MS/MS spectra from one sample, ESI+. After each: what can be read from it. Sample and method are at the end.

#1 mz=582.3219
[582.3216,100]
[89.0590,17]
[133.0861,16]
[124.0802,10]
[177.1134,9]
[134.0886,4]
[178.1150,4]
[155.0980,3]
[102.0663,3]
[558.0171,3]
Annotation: Fragments with one fitting formula: 133.0861 C6H13O3+, 102.0663 C3H8N3O+, 89.0590 C4H9O2+. Often a marker: 133.0861 (polyethylene glycol unit), 89.0590 (polyethylene glycol unit); isomers are possible. Retention 4.2 min.

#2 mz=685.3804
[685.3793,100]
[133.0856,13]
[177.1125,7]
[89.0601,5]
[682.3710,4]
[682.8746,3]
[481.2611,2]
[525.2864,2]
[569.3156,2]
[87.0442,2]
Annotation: Fragments with one fitting formula: 133.0856 C6H13O3+, 89.0601 C4H9O2+, 87.0442 C4H7O2+. Often a marker: 133.0856 (polyethylene glycol unit), 89.0601 (polyethylene glycol unit); isomers are possible. Retention 4.2 min.

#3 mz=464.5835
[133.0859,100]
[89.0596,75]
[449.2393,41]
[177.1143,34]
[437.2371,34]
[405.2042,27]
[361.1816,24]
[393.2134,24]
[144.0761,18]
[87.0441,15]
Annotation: Fragments with one fitting formula: 144.0761 C5H10N3O2+, 133.0859 C6H13O3+, 89.0596 C4H9O2+, 87.0441 C4H7O2+. Often a marker: 133.0859 (polyethylene glycol unit), 89.0596 (polyethylene glycol unit); isomers are possible. Retention 4.2 min.

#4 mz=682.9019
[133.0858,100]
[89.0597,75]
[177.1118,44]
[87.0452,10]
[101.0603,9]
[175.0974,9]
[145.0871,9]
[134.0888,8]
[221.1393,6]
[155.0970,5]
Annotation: Fragments with one fitting formula: 133.0858 C6H13O3+, 89.0597 C4H9O2+. Often a marker: 133.0858 (polyethylene glycol unit), 89.0597 (polyethylene glycol unit); isomers are possible. Retention 4.2 min.

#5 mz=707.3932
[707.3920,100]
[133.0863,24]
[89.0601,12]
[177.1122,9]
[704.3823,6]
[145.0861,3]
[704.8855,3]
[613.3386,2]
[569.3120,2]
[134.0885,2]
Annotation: Fragments with one fitting formula: 145.0861 C7H13O3+, 133.0863 C6H13O3+, 89.0601 C4H9O2+. Often a marker: 133.0863 (polyethylene glycol unit), 89.0601 (polyethylene glycol unit); isomers are possible. Retention 4.2 min.

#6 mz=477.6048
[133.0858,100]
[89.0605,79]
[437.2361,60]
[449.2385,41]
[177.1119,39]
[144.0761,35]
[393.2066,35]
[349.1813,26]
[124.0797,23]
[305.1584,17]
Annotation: Fragments with one fitting formula: 144.0761 C5H10N3O2+, 133.0858 C6H13O3+. Often a marker: 133.0858 (polyethylene glycol unit); isomers are possible. Retention 4.2 min.

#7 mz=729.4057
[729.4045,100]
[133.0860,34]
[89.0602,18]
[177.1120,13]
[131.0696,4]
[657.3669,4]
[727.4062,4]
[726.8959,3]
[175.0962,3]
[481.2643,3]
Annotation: Fragments with one fitting formula: 133.0860 C6H13O3+, 89.0602 C4H9O2+. Often a marker: 133.0860 (polyethylene glycol unit), 89.0602 (polyethylene glycol unit); isomers are possible. Retention 4.3 min.

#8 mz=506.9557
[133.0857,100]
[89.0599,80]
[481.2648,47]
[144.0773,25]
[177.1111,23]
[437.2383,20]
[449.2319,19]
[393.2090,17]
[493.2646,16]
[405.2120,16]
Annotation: Fragments with one fitting formula: 133.0857 C6H13O3+, 89.0599 C4H9O2+. Often a marker: 133.0857 (polyethylene glycol unit), 89.0599 (polyethylene glycol unit); isomers are possible. Retention 4.3 min.

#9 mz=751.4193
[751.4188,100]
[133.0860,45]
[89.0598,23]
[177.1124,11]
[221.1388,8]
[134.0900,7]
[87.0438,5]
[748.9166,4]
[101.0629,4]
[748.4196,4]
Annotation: Fragments with one fitting formula: 133.0860 C6H13O3+, 89.0598 C4H9O2+, 87.0438 C4H7O2+. Often a marker: 133.0860 (polyethylene glycol unit), 89.0598 (polyethylene glycol unit); isomers are possible. Retention 4.3 min.

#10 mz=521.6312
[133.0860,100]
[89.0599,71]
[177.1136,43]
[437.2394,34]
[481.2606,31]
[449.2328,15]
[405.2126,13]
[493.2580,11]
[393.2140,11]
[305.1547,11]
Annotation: Fragments with one fitting formula: 133.0860 C6H13O3+, 89.0599 C4H9O2+. Often a marker: 133.0860 (polyethylene glycol unit), 89.0599 (polyethylene glycol unit); isomers are possible. Retention 4.3 min.

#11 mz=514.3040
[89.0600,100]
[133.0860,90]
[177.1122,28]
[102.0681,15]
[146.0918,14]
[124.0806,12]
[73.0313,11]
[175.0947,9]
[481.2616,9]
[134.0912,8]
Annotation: Fragments with one fitting formula: 146.0918 C5H12N3O2+, 133.0860 C6H13O3+, 89.0600 C4H9O2+. Often a marker: 133.0860 (polyethylene glycol unit), 89.0600 (polyethylene glycol unit); isomers are possible. Retention 4.3 min.

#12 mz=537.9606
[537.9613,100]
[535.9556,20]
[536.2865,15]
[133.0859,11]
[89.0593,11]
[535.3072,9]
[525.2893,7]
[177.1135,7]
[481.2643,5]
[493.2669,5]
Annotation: Fragments with one fitting formula: 133.0859 C6H13O3+, 89.0593 C4H9O2+. Often a marker: 133.0859 (polyethylene glycol unit), 89.0593 (polyethylene glycol unit); isomers are possible. Retention 4.3 min.

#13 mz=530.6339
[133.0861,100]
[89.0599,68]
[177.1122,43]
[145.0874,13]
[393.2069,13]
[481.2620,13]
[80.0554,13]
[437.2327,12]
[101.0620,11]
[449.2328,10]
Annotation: Fragments with one fitting formula: 133.0861 C6H13O3+, 89.0599 C4H9O2+. Often a marker: 133.0861 (polyethylene glycol unit), 89.0599 (polyethylene glycol unit); isomers are possible. Retention 4.3 min.

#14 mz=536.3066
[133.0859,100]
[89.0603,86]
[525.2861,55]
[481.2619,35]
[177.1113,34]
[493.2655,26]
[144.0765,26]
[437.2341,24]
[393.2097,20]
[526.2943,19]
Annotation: Tentative composition C23H47NNaO11+. Another ion of the same compound would help confirm this. Retention 4.3 min.
Peaks: 437.2341 C18H38NaO10+ loss of C5H9NO | 393.2097 C16H34NaO9+ loss of C7H13NO2 | 177.1113 C8H17O4+ | 133.0859 C6H13O3+ | 89.0603 C4H9O2+

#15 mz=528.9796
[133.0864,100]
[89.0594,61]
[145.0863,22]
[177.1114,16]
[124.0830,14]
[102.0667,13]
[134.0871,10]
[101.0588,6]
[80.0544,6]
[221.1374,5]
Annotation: Fragments with one fitting formula: 145.0863 C7H13O3+, 89.0594 C4H9O2+. Often a marker: 89.0594 (polyethylene glycol unit); isomers are possible. Retention 4.3 min.

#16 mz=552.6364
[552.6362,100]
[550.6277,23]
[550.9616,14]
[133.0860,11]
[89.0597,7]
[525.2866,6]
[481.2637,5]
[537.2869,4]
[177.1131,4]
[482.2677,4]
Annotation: Fragments with one fitting formula: 133.0860 C6H13O3+, 89.0597 C4H9O2+. Often a marker: 133.0860 (polyethylene glycol unit), 89.0597 (polyethylene glycol unit); isomers are possible. Retention 4.4 min.

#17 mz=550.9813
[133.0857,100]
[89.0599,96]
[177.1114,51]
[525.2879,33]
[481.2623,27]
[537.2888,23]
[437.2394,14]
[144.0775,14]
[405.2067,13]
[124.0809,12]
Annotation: Fragments with one fitting formula: 133.0857 C6H13O3+, 89.0599 C4H9O2+. Often a marker: 133.0857 (polyethylene glycol unit), 89.0599 (polyethylene glycol unit); isomers are possible. Retention 4.4 min.

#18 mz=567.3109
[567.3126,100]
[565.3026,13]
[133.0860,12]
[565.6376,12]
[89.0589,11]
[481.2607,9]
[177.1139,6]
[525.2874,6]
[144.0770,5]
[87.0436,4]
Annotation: Fragments with one fitting formula: 144.0770 C5H10N3O2+, 133.0860 C6H13O3+, 87.0436 C4H7O2+. Often a marker: 133.0860 (polyethylene glycol unit); isomers are possible. Retention 4.4 min.

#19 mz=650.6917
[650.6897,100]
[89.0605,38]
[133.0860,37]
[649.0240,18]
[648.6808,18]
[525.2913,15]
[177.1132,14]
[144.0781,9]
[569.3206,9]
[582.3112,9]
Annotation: Fragments with one fitting formula: 133.0860 C6H13O3+. Often a marker: 133.0860 (polyethylene glycol unit); isomers are possible. Retention 4.4 min.

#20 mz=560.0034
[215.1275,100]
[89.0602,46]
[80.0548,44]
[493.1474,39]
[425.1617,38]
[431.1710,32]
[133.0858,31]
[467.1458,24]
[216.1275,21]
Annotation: Fragments with one fitting formula: 133.0858 C6H13O3+, 89.0602 C4H9O2+. Often a marker: 133.0858 (polyethylene glycol unit), 89.0602 (polyethylene glycol unit); isomers are possible. Retention 4.4 min.

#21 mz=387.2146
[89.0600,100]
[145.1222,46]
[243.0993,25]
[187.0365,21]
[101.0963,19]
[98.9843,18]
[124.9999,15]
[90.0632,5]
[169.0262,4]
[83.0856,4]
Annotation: [M+H]+ of C16H35O8P, probably bis[2-(2-butoxyethoxy)ethyl] hydrogen phosphate, CCCCOCCOCCOP(=O)(O)OCCOCCOCCCC. Retention 4.4 min.
Peaks: 243.0993 C8H20O6P+ loss of C8H16O2 | 187.0365 C4H12O6P+ | 169.0262 C4H10O5P+ | 145.1222 C8H17O2+ | 124.9999 C2H6O4P+ | 101.0963 C6H13O+ | 98.9843 H4O4P+ | 89.0600 C4H9O2+ | 83.0856 C6H11+
Candidates for C16H35O8P [M+H]+, with the chance of each: bis[2-(2-butoxyethoxy)ethyl] hydrogen phosphate, CCCCOCCOCCOP(=O)(O)OCCOCCOCCCC (0.70) | not listed (0.30)

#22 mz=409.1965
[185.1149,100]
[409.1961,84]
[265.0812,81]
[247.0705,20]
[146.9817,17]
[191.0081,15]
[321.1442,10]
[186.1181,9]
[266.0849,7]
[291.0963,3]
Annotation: Tentatively bis[2-(2-butoxyethoxy)ethyl] hydrogen phosphate, CCCCOCCOCCOP(=O)(O)OCCOCCOCCCC (C16H35O8P, [M+Na]+). Retention 4.4 min.
Peaks: 409.1961 C16H35NaO8P+ (precursor) | 321.1442 C12H27NaO6P+ loss of C4H8O2 | 265.0812 C8H19NaO6P+ loss of C8H16O2 | 247.0705 C8H17NaO5P+ loss of C8H18O3 | 191.0081 C4H9NaO5P+ | 185.1149 C8H18NaO3+ | 146.9817 C2H5NaO4P+
Candidates for C16H35O8P [M+Na]+, with the chance of each: bis[2-(2-butoxyethoxy)ethyl] hydrogen phosphate, CCCCOCCOCCOP(=O)(O)OCCOCCOCCCC (0.69) | not listed (0.31)

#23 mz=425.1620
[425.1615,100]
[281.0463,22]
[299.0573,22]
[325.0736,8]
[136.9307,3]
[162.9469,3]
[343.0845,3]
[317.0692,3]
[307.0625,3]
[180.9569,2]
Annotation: Likely metal adduct ion. Retention 4.4 min.

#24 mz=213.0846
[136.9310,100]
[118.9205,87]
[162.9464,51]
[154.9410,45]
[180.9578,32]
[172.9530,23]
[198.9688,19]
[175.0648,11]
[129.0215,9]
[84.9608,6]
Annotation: Likely inorganic or metal-containing ion. Retention 4.5 min.

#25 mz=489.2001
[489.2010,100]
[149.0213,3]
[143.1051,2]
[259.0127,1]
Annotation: Tentative composition C26H30N2NaO6+. This scan alone may not settle the call. Retention 4.8 min.
Peaks: 489.2010 C26H30N2NaO6+ (precursor) | 149.0213 C6H6NaO3+

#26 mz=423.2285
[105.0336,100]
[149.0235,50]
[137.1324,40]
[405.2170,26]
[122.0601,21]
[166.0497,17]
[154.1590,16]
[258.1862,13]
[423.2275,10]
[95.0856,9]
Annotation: C25H31N2O4+; most likely C25H30N2O4 as [M+H]+. No structure assigned. Retention 5.2 min.
Peaks: 423.2275 C25H31N2O4+ (precursor) | 405.2170 C25H29N2O3+ loss of H2O | 166.0497 C8H8NO3+ | 154.1590 C10H20N+ | 149.0235 C8H5O3+ | 137.1324 C10H17+ | 122.0601 C7H8NO+ | 105.0336 C7H5O+ | 95.0856 C7H11+

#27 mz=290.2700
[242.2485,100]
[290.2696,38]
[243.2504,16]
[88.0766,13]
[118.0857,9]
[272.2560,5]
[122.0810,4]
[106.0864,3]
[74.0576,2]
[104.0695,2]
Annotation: C16H36NO3+; most likely C16H35NO3 as [M+H]+. No structure assigned. Class: Organonitrogen compounds. Retention 5.3 min.
Peaks: 290.2696 C16H36NO3+ (precursor) | 242.2485 C15H32NO+ loss of CH4O2 | 122.0810 C4H12NO3+ loss of C12H24 | 118.0857 C5H12NO2+ loss of C11H24O | 88.0766 C4H10NO+
Candidates for C16H35NO3 [M+H]+, with the chance of each: N,N-bis(2-hydroxyethyl)dodecan-1-amine oxide, CCCCCCCCCCCC[N+]([O-])(CCO)CCO (0.46) | not listed (0.54)

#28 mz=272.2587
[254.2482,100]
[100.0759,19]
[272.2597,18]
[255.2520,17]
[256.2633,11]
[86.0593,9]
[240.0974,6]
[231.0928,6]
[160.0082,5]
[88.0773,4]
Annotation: Tentative composition C16H34NO2+. This scan alone may not settle the call. Retention 5.4 min.
Peaks: 272.2597 C16H34NO2+ (precursor) | 254.2482 C16H32NO+ loss of H2O | 100.0759 C5H10NO+ loss of C11H24O | 86.0593 C4H8NO+ loss of C12H26O

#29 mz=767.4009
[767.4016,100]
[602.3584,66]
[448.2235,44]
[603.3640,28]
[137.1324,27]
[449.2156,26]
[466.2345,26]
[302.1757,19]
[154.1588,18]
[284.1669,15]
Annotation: C44H55N4O8+; most likely C44H54N4O8 as [M+H]+. No structure assigned. Retention 5.6 min.
Peaks: 767.4016 C44H55N4O8+ (precursor) | 602.3584 C36H48N3O5+ loss of C8H7NO3 | 449.2156 C24H33O8+ | 448.2235 C26H30N3O4+ | 302.1757 C18H24NO3+ | 154.1588 C10H20N+ | 137.1324 C10H17+

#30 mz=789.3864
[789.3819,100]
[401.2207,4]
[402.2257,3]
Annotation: C44H54N4NaO8+; most likely C44H54N4O8 as [M+Na]+. No structure assigned. Another ion of the same compound would help confirm this. Retention 5.7 min.

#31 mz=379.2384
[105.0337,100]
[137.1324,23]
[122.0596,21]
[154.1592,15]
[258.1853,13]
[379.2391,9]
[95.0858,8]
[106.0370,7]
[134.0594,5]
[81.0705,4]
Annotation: Tentatively N-[(5-benzamido-1,3,3-trimethylcyclohexyl)methyl]benzamide, CC1(C)CC(NC(=O)c2ccccc2)CC(C)(CNC(=O)c2ccccc2)C1 (C24H30N2O2, [M+H]+). Retention 5.7 min.
Peaks: 379.2391 C24H31N2O2+ (precursor) | 258.1853 C17H24NO+ loss of C7H7NO | 154.1592 C10H20N+ | 137.1324 C10H17+ | 134.0594 C8H8NO+ | 122.0596 C7H8NO+ | 105.0337 C7H5O+ | 95.0858 C7H11+ | 81.0705 C6H9+
Candidates for C24H30N2O2 [M+H]+, with the chance of each: N-[(5-benzamido-1,3,3-trimethylcyclohexyl)methyl]benzamide, CC1(C)CC(NC(=O)c2ccccc2)CC(C)(CNC(=O)c2ccccc2)C1 (0.65) | N-[4-(2-benzamidopropan-2-yl)-1-methylcyclohexyl]benzamide, CC1(NC(=O)c2ccccc2)CCC(C(C)(C)NC(=O)c2ccccc2)CC1 (0.04) | not listed (0.31)

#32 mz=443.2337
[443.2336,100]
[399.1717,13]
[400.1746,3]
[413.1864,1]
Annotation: Composition C28H31N2O3+; not identified further. Retention 5.7 min.

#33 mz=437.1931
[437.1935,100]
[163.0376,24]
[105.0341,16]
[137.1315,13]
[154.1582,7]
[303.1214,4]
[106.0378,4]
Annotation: Tentative composition C24H30NaO6+. Retention 5.8 min.

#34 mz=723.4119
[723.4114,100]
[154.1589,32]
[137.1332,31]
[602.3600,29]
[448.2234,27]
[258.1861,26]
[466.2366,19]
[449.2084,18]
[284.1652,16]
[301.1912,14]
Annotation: C43H55N4O6+; most likely C43H54N4O6 as [M+H]+. No structure assigned. Retention 6.0 min.
Peaks: 723.4114 C43H55N4O6+ (precursor) | 466.2366 C31H32NO3+ | 449.2084 C29H27N3O2+• | 448.2234 C26H30N3O4+ | 301.1912 C18H25N2O2+ | 284.1652 C18H22NO2+ | 154.1589 C10H20N+ | 137.1332 C10H17+

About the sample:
Source given for the study: Marine Sediment
MS platform: impact
This injection: extract: 50% methanol; material: marine reef sediment; method: C18 RP-UHPLC, positive mode, Bruker maXis Impact
Dataset: SEED Sediment Samples Dec 2018
Keywords: Marine Sediment, Reef, Soil
Accession: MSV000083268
